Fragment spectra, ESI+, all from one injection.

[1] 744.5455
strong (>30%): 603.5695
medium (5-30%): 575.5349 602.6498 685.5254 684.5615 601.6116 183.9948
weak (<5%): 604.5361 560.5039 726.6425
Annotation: Ion formula probably C41H77NO8P+. The selected precursor is its M+2 isotope peak. Retention time: 53.0 min.

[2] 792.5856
strong (>30%): 651.5637 183.9986
medium (5-30%): 184.9851 [C3H6O7P+] 551.3436 612.6918 185.9815 552.3654
weak (<5%): 550.3739 264.3336 650.7794 630.7192 481.4175 652.3940 482.5712 480.3636 749.5591 774.6663
Annotation: Ion formula probably C46H83NO7P+. This scan alone may not settle the call. Retention time: 53.4 min.

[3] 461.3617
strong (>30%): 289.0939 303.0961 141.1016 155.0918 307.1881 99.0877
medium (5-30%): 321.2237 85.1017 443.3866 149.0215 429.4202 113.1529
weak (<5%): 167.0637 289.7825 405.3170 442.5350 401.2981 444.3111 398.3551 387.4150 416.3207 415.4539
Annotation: Ion formula probably C29H49O4+. This scan alone may not settle the call. Some main peaks are unassigned, so the spectrum may be mixed. Retention time: 53.5 min.

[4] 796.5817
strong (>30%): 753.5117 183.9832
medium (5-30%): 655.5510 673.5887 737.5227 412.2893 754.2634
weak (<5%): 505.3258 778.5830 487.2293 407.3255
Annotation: Ion formula probably C45H83NO8P+. This scan alone may not settle the call. Some main peaks are unassigned, so the spectrum may be mixed. Retention time: 53.7 min.

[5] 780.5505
strong (>30%): 597.4849 146.9818 [C2H5NaO4P+] 721.4782 [C39H71NaO8P+ (loss of C3H9N)] 575.5035
medium (5-30%): 780.5516 [C42H80NNaO8P+ precursor] 184.0732
weak (<5%): 465.2373 441.2373 524.3110 478.3295
Annotation: Ion C42H80NNaO8P+, likely [M+Na]+ of C42H80NO8P; structure open. Class: Glycerophospholipids. Retention time: 53.0 min.

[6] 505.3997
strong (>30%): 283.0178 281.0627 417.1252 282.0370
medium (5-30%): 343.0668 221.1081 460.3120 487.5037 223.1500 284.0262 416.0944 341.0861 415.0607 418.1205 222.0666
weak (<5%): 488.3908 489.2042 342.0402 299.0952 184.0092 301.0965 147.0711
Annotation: Ion formula probably C30H53N2O4+. This scan alone may not settle the call. Some main peaks are unassigned, so the spectrum may be mixed. Retention time: 53.7 min.

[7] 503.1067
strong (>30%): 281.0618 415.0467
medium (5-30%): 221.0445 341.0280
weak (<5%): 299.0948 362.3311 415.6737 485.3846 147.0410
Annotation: Reads as siloxane background ion. This scan alone may not settle the call. Retention time: 53.8 min.

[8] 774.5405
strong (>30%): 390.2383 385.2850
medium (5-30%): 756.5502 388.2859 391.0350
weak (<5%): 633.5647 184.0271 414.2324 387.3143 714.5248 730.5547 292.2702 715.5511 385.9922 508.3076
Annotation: Ion formula C45H77NO7P+; adduct and structure open. This scan alone may not settle the call. Retention time: 53.5 min.

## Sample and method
Species: Mus musculus
Mass spectrometer: LTQ Orbitrap Velos Pro
Method: lipidomics LC-MS/MS positive mode, LTQ Orbitrap Velos Pro
Material: lung
Time: 4 days
Data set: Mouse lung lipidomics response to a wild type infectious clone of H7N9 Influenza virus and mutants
